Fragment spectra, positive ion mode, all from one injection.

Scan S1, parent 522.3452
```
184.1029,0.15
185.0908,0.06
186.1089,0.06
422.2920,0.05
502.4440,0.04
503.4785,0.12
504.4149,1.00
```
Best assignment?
Best ion formula, uncertain: C26H51NO7P+. The selected precursor is its M+2 isotope peak. Retention 420 s.

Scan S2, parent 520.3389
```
104.1068,0.43 = C5H14NO+
184.0733,1.00 = C5H15NO4P+
502.3292,0.09 = C26H49NO6P+ (loss of H2O)
520.3397,0.15 = C26H51NO7P+ precursor
```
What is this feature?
C26H51NO7P+; most likely C26H50NO7P as [M+H]+. No structure assigned. Confidence 0.97. Retention 432 s.

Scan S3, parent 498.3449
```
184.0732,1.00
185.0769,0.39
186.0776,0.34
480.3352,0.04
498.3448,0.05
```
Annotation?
Best ion formula, uncertain: C24H51NO7P+. The selected precursor is its M+2 isotope peak. Confidence 0.79. Retention 440 s.

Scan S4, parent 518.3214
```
104.1069,0.43 = C5H14NO+
146.9821,0.09 = C2H5NaO4P+
313.2743,0.06 = C19H37O3+
459.2488,1.00 = C21H41NaO7P+ (loss of C3H9N)
460.2517,0.15
518.3223,0.09 = C24H50NNaO7P+ precursor
```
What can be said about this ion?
Probably LPC 16:0, C24H50NO7P, as [M+Na]+. Confidence 0.72. Retention 450 s.

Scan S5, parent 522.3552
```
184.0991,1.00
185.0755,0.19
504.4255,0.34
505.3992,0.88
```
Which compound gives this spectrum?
The ion is C26H53NO7P+. This scan alone may not settle the call. Some main peaks are unassigned, so the spectrum may be mixed. Retention 451 s.

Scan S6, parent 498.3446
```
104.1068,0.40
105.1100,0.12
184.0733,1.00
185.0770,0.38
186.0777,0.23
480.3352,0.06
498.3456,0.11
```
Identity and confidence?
Best ion formula, uncertain: C24H51NO7P+. The selected precursor is its M+2 isotope peak. Confidence 0.83. Retention 452 s.

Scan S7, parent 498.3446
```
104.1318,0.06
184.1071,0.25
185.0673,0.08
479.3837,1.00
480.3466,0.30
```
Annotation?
Best ion formula, uncertain: C24H51NO7P+. The selected precursor is its M+2 isotope peak. Retention 452 s.

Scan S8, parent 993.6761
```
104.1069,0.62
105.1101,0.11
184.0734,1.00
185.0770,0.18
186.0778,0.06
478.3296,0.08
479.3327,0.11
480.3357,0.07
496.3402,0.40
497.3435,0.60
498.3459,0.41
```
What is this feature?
Best ion formula, uncertain: C48H101N2O14P2+. The selected precursor is its M+2 isotope peak. Confidence 0.53. Retention 454 s.

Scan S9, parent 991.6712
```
478.3965,0.15
496.3917,1.00
510.4069,0.07
599.4880,0.44 = C35H67O7+
```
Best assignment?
The ion is C48H101N2O14P2+. This scan alone may not settle the call. Confidence 0.97. Retention 461 s.

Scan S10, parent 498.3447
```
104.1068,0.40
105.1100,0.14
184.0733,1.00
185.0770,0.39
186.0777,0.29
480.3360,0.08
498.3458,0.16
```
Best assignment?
Best ion formula, uncertain: C24H51NO7P+. The selected precursor is its M+2 isotope peak. Confidence 0.83. Retention 461 s.

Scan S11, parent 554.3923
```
104.1067,0.11 = C5H14NO+
133.0860,0.06
184.0732,0.04 = C5H15NO4P+
255.2319,1.00 = C16H31O2+
```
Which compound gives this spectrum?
Best ion formula, uncertain: C26H57N3O7P+. This scan alone may not settle the call. Confidence 0.66. Retention 461 s.

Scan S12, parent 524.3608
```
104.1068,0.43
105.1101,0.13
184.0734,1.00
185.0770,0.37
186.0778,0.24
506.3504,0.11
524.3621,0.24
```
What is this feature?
The ion is C26H53NO7P+. The selected precursor is its M+2 isotope peak. Confidence 0.91. Retention 467 s.

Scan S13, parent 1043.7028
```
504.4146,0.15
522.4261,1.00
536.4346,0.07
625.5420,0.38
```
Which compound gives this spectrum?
The ion is C52H105N2O14P2+. This scan alone may not settle the call. Some main peaks are unassigned, so the spectrum may be mixed. Retention 468 s.

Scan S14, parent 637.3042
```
337.0245,0.12
393.0873,0.27 = C15H23O8P2+
394.0905,0.05
469.1191,0.07 = C21H27O8P2+
525.1818,0.48 = C25H35O8P2+
526.1850,0.18
581.2440,1.00 = C29H43O8P2+ (loss of C4H8)
582.2479,0.43
583.2495,0.04
637.3073,0.14 = C33H51O8P2+ precursor
```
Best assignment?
Best ion formula, uncertain: C33H51O8P2+. Confidence 0.58. Retention 473 s.
Chance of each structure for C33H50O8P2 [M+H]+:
  CC(C)(C)c1ccc(OP2(=O)OCC3(CO2)COP(=O)(Oc2ccc(C(C)(C)C)cc2C(C)(C)C)OC3)c(C(C)(C)C)c1 0.47
  something else 0.53

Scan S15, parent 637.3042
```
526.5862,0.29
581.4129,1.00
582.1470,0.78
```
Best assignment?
Best ion formula, uncertain: C33H51O8P2+. Another ion of the same compound would help confirm this. Some main peaks are unassigned, so the spectrum may be mixed. Retention 473 s.

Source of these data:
MS platform: LTQ Velos ETD
Method: LC-MS/MS lipidomics positive mode
Run type: pooled QC
Data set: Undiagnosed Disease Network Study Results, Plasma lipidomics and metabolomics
